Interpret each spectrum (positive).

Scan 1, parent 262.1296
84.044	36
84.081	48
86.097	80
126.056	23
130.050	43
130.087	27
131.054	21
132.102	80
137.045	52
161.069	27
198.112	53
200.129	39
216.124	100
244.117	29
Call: C11H20NO6+; most likely C11H19NO6 as [M+H]+. No structure assigned. (p = 0.83). RT 21 s.
Peak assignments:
- 244.117: C11H18NO5+ (loss of H2O)
- 216.124: C10H18NO4+ (loss of CH2O2)
- 200.129: C10H18NO3+ (loss of CH2O3)
- 198.112: C10H16NO3+ (loss of CH2O2 + H2O)
- 137.045: C4H9O5+ (loss of C7H11NO)
- 132.102: C6H14NO2+ (loss of C5H6O4)
- 130.087: C6H12NO2+ (loss of C5H8O4)
- 130.050: C5H8NO3+ (loss of C6H12O3)
- 126.056: C6H8NO2+ (loss of C5H12O4)
- 86.097: C5H12N+ (loss of C6H8O6)
- 84.081: C5H10N+ (loss of C6H10O6)
- 84.044: C4H6NO+ (loss of C7H14O5)

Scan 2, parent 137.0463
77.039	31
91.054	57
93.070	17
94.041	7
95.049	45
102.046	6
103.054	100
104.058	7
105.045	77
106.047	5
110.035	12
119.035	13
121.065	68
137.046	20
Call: Ion formula C5H5N4O+; adduct and structure open. Some main peaks are unassigned, so the spectrum may be mixed. RT 21 s.

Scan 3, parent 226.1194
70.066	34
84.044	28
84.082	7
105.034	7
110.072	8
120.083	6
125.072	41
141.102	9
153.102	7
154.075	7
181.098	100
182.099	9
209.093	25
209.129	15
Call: C10H16N3O3+; most likely C10H15N3O3 as [M+H]+. No structure assigned. Class: Carboxylic acids and derivatives. (p = 0.78). RT 27 s.
Ranked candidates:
- NC(=O)CCC1NC(=O)C2CCCN2C1=O as [M+H]+ (in silico): 17%
- NC(=O)C1CCC(=O)N2CCCC2C(=O)N1 as [M+H]+: 6%
- 1,7-diazatricyclo[7.3.0.03,7]dodecane-2,6,8-trione, O=C1C2CCC(=O)N2C(=O)C2CCCN12 as [M+NH4]+: 3%
- other: 74%
Peak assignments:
- 209.093: C10H13N2O3+ (loss of NH3)
- 181.098: C9H13N2O2+ (loss of CH3NO)
- 153.102: C8H13N2O+ (loss of C2H3NO2)
- 141.102: C7H13N2O+ (loss of C3H3NO2)
- 125.072: C6H9N2O+ (loss of C4H7NO2)
- 105.034: C7H5O+ (loss of C3H11N3O2)
- 84.082: C5H10N+ (loss of C5H6N2O3)
- 84.044: C4H6NO+ (loss of C6H10N2O2)
- 70.066: C4H8N+ (loss of C6H8N2O3)

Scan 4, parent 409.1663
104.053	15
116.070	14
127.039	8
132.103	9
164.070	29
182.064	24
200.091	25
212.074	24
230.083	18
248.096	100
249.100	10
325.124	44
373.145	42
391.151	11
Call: Tentative composition C16H29N2O8S+. (p = 0.69). RT 42 s.
Ranked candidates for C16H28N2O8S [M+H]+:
- CSCCC(NCC(=O)C(O)C(O)C(O)CO)C(=O)N1CCCC1C(=O)O (in silico): 15%
- other: 85%
Peak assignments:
- 391.151: C16H27N2O7S+ (loss of H2O)
- 373.145: C16H25N2O6S+ (loss of 2 H2O)
- 325.124: C15H21N2O4S+ (loss of CH8O4)
- 248.096: C10H18NO4S+ (loss of C6H11NO4)
- 212.074: C10H14NO2S+ (loss of C6H15NO6)
- 200.091: C9H14NO4+
- 164.070: C9H10NO2+
- 132.103: C6H14NO2+
- 127.039: C6H7O3+
- 116.070: C5H10NO2+
- 104.053: C4H10NS+

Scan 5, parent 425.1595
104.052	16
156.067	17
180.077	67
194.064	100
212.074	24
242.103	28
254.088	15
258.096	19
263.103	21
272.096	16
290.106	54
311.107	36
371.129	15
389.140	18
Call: Formula candidates: C16H29N2O9S+ 0.44. Neutral losses: 2 H2O to 389.140, 3 H2O to 371.129. RT 46 s.

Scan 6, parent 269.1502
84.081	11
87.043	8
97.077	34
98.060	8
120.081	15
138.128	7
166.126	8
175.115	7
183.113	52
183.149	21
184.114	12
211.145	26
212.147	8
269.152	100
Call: Formula candidates: C13H21N2O4+ 0.22. Neutral losses: C3H2O3 to 183.149. Fragments with one fitting formula: 138.128 C9H16N+, 120.081 C8H10N+, 97.077 C5H9N2+, 84.081 C5H10N+. Often a marker: 120.081 (phenylalanine immonium), 84.081 (lysine or pipecolate immonium); isomers are possible. RT 47 s.

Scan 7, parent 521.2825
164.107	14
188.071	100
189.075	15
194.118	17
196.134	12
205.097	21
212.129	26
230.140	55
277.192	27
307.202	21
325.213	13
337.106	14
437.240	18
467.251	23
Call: C22H41N4O10+; most likely C22H40N4O10 as [M+H]+. No structure assigned. This scan alone may not settle the call. (p = 0.83). RT 55 s.
Peak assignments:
- 467.251: C22H35N4O7+ (loss of 3 H2O)
- 325.213: C17H29N2O4+ (loss of C5H12N2O6)
- 307.202: C17H27N2O3+
- 277.192: C16H25N2O2+
- 230.140: C11H20NO4+
- 212.129: C11H18NO3+
- 205.097: C11H13N2O2+
- 196.134: C11H18NO2+
- 194.118: C11H16NO2+
- 188.071: C11H10NO2+
- 164.107: C10H14NO+

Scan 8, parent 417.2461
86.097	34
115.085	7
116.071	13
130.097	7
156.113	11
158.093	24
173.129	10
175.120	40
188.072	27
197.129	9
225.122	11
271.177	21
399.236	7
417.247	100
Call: C17H33N6O6+; most likely C17H32N6O6 as [M+H]+. No structure assigned. (p = 0.88). RT 56 s.
Peak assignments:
- 417.247: C17H33N6O6+ precursor
- 399.236: C17H31N6O5+ (loss of H2O)
- 271.177: C12H23N4O3+ (loss of C5H10N2O3)
- 197.129: C10H17N2O2+
- 188.072: C11H10NO2+
- 175.120: C6H15N4O2+
- 173.129: C8H17N2O2+
- 158.093: C6H12N3O2+
- 156.113: C7H14N3O+
- 130.097: C5H12N3O+
- 116.071: C5H10NO2+
- 86.097: C5H12N+

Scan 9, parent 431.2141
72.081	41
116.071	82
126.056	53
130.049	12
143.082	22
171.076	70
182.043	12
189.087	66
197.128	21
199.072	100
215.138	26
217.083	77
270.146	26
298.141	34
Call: C18H31N4O8+; most likely C18H30N4O8 as [M+H]+. No structure assigned. (p = 0.83). RT 78 s.
Peak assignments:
- 298.141: C13H20N3O5+ (loss of C5H11NO3)
- 270.146: C12H20N3O4+ (loss of C6H11NO4)
- 217.083: C8H13N2O5+
- 215.138: C10H19N2O3+
- 199.072: C8H11N2O4+
- 197.128: C10H17N2O2+
- 189.087: C7H13N2O4+
- 171.076: C7H11N2O3+
- 143.082: C6H11N2O2+
- 130.049: C5H8NO3+
- 126.056: C6H8NO2+
- 116.071: C5H10NO2+
- 72.081: C4H10N+

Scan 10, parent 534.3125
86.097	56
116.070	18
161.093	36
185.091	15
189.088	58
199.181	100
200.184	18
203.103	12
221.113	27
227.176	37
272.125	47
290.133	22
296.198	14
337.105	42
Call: Fragments with one fitting formula: 116.070 C5H10NO2+, 86.097 C5H12N+. Often a marker: 86.097 (leucine or isoleucine immonium); isomers are possible. RT 87 s.

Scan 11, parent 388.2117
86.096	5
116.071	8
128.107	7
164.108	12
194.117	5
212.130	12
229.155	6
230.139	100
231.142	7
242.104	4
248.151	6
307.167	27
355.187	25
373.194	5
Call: Fragments with one fitting formula: 164.108 C10H14NO+, 116.071 C5H10NO2+, 86.096 C5H12N+. RT 101 s.

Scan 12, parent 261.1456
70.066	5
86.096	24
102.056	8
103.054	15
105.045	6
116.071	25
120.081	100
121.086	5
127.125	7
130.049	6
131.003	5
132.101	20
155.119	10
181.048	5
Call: C11H21N2O5+; most likely C11H20N2O5 as [M+H]+. No structure assigned. (p = 0.88). RT 141 s.
Peak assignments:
- 155.119: C8H15N2O+ (loss of C3H6O4)
- 132.101: C6H14NO2+ (loss of C5H7NO3)
- 130.049: C5H8NO3+ (loss of C6H13NO2)
- 120.081: C8H10N+ (loss of C3H11NO5)
- 116.071: C5H10NO2+ (loss of C6H11NO3)
- 105.045: C6H5N2+ (loss of C5H16O5)
- 103.054: C8H7+ (loss of C3H14N2O5)
- 102.056: C4H8NO2+ (loss of C7H13NO3)
- 86.096: C5H12N+ (loss of C6H9NO5)
- 70.066: C4H8N+ (loss of C7H13NO5)

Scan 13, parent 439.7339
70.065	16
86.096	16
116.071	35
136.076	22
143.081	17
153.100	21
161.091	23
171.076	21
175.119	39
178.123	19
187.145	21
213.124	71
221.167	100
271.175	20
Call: Fragments with one fitting formula: 161.091 C6H13N2O3+, 116.071 C5H10NO2+, 86.096 C5H12N+, 70.065 C4H8N+. Often a marker: 86.096 (leucine or isoleucine immonium), 70.065 (proline immonium); isomers are possible. RT 149 s.

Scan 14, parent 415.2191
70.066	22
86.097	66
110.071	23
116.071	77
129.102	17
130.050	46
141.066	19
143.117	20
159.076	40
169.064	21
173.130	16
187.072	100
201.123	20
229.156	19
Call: Fragments with one fitting formula: 130.050 C5H8NO3+, 116.071 C5H10NO2+, 86.097 C5H12N+, 70.066 C4H8N+. Often a marker: 86.097 (leucine or isoleucine immonium), 70.066 (proline immonium); isomers are possible. RT 156 s.

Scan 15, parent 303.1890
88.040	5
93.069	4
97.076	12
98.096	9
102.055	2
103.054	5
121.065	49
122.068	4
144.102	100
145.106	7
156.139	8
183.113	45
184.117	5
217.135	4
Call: C14H27N2O5+; most likely C14H26N2O5 as [M+H]+. No structure assigned. This scan alone may not settle the call. (p = 0.89). RT 162 s.
Peak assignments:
- 183.113: C9H15N2O2+ (loss of C5H12O3)
- 156.139: C9H18NO+ (loss of C5H9NO4)
- 144.102: C7H14NO2+ (loss of C7H13NO3)
- 121.065: C8H9O+ (loss of C6H18N2O4)
- 103.054: C8H7+
- 98.096: C6H12N+
- 97.076: C5H9N2+
- 93.069: C7H9+
- 88.040: C3H6NO2+

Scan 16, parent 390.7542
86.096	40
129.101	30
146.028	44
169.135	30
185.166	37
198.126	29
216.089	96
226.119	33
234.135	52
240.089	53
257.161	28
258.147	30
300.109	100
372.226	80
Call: Fragments with one fitting formula: 86.096 C5H12N+. Often a marker: 86.096 (leucine or isoleucine immonium); isomers are possible. RT 165 s.

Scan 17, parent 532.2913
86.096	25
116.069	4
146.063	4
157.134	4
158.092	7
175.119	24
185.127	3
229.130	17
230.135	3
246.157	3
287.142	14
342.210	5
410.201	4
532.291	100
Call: Tentative composition C22H42N7O6S+. (p = 0.66). RT 168 s.
Peak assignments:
- 532.291: C22H42N7O6S+ precursor
- 246.157: C9H20N5O3+
- 229.130: C9H17N4O3+
- 175.119: C6H15N4O2+
- 158.092: C6H12N3O2+
- 157.134: C8H17N2O+
- 146.063: C6H12NOS+
- 86.096: C5H12N+

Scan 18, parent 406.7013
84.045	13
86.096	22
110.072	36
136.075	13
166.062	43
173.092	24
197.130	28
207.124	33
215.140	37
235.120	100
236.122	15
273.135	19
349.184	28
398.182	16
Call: Fragments with one fitting formula: 86.096 C5H12N+, 84.045 C4H6NO+. Often a marker: 86.096 (leucine or isoleucine immonium); isomers are possible. RT 173 s.

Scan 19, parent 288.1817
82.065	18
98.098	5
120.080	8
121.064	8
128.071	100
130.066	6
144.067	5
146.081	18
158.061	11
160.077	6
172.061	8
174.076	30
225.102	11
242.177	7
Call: C14H26NO5+; most likely C14H25NO5 as [M+H]+. No structure assigned. This scan alone may not settle the call. (p = 0.71). RT 175 s.
Peak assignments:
- 242.177: C13H24NO3+ (loss of CH2O2)
- 174.076: C7H12NO4+ (loss of C7H14O)
- 172.061: C7H10NO4+ (loss of C7H16O)
- 158.061: C10H8NO+ (loss of C4H18O4)
- 146.081: C6H12NO3+ (loss of C8H14O2)
- 130.066: C9H8N+ (loss of C5H18O5)
- 128.071: C6H10NO2+ (loss of C8H16O3)
- 121.064: C8H9O+ (loss of C6H17NO4)
- 120.080: C8H10N+ (loss of C6H16O5)
- 98.098: C6H12N+ (loss of C8H14O5)
- 82.065: C5H8N+

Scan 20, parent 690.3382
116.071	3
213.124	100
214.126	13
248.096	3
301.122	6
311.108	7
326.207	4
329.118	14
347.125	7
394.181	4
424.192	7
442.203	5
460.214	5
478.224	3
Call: Formula candidates: C38H48N3O9+ 0.20. RT 178 s.

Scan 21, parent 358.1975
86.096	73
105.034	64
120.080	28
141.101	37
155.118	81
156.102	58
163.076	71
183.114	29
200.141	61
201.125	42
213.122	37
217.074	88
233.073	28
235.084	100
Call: Neutral losses: C8H13NO5 to 155.118. Fragments with one fitting formula: 86.096 C5H12N+. Often a marker: 86.096 (leucine or isoleucine immonium); isomers are possible. RT 185 s.

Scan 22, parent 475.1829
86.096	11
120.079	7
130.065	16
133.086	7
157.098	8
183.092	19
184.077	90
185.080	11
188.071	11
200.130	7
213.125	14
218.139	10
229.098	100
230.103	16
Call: Fragments with one fitting formula: 130.065 C9H8N+, 86.096 C5H12N+. Often a marker: 130.065 (indole methylene); isomers are possible. RT 190 s.

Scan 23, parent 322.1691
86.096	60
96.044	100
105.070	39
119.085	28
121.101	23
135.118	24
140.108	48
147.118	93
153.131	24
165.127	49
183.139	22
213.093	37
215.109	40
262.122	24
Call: Formula candidates: C14H28NO5S+ 0.20. Fragments with one fitting formula: 147.118 C11H15+, 135.118 C10H15+, 105.070 C8H9+, 86.096 C5H12N+. Often a marker: 86.096 (leucine or isoleucine immonium); isomers are possible. RT 192 s.

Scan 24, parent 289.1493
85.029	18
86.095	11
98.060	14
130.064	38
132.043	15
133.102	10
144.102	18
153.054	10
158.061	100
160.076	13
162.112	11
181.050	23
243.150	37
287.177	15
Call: Fragments with one fitting formula: 133.102 C10H13+, 86.095 C5H12N+, 85.029 C4H5O2+. RT 197 s.

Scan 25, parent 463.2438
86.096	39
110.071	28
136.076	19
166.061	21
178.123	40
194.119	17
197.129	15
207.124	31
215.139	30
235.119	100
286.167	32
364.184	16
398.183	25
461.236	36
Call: Fragments with one fitting formula: 86.096 C5H12N+. Often a marker: 86.096 (leucine or isoleucine immonium); isomers are possible. RT 206 s.

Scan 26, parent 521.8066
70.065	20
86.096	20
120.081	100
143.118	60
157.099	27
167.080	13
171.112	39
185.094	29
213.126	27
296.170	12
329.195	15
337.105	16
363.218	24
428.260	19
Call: Fragments with one fitting formula: 120.081 C8H10N+, 86.096 C5H12N+, 70.065 C4H8N+. Often a marker: 120.081 (phenylalanine immonium), 86.096 (leucine or isoleucine immonium), 70.065 (proline immonium); isomers are possible. RT 215 s.

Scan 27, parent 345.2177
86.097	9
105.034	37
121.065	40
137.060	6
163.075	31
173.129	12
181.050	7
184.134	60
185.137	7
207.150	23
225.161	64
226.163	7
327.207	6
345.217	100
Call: C20H29N2O3+; most likely C20H28N2O3 as [M+H]+. No structure assigned. This scan alone may not settle the call. (p = 0.84). RT 215 s.
Peak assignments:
- 345.217: C20H29N2O3+ precursor
- 327.207: C20H27N2O2+ (loss of H2O)
- 225.161: C12H21N2O2+ (loss of C8H8O)
- 207.150: C12H19N2O+ (loss of C8H10O2)
- 184.134: C10H18NO2+ (loss of C10H11NO)
- 173.129: C8H17N2O2+ (loss of C12H12O)
- 163.075: C10H11O2+ (loss of C10H18N2O)
- 137.060: C8H9O2+
- 121.065: C8H9O+
- 105.034: C7H5O+
- 86.097: C5H12N+

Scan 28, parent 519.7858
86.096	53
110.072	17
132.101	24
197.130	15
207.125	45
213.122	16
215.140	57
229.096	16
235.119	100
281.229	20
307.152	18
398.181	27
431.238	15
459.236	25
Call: Fragments with one fitting formula: 86.096 C5H12N+. RT 227 s.

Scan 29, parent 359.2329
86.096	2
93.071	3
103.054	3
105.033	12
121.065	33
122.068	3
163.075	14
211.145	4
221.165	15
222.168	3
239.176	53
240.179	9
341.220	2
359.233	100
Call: C21H31N2O3+; most likely C21H30N2O3 as [M+H]+. No structure assigned. (p = 0.71). RT 231 s.
Peak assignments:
- 359.233: C21H31N2O3+ precursor
- 341.220: C21H29N2O2+ (loss of H2O)
- 239.176: C13H23N2O2+ (loss of C8H8O)
- 221.165: C13H21N2O+ (loss of C8H10O2)
- 211.145: C11H19N2O2+ (loss of C10H12O)
- 163.075: C10H11O2+ (loss of C11H20N2O)
- 121.065: C8H9O+
- 105.033: C7H5O+
- 103.054: C8H7+
- 93.071: C7H9+
- 86.096: C5H12N+

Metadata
Source: Homo sapiens
Mass spectrometer: maXis
Study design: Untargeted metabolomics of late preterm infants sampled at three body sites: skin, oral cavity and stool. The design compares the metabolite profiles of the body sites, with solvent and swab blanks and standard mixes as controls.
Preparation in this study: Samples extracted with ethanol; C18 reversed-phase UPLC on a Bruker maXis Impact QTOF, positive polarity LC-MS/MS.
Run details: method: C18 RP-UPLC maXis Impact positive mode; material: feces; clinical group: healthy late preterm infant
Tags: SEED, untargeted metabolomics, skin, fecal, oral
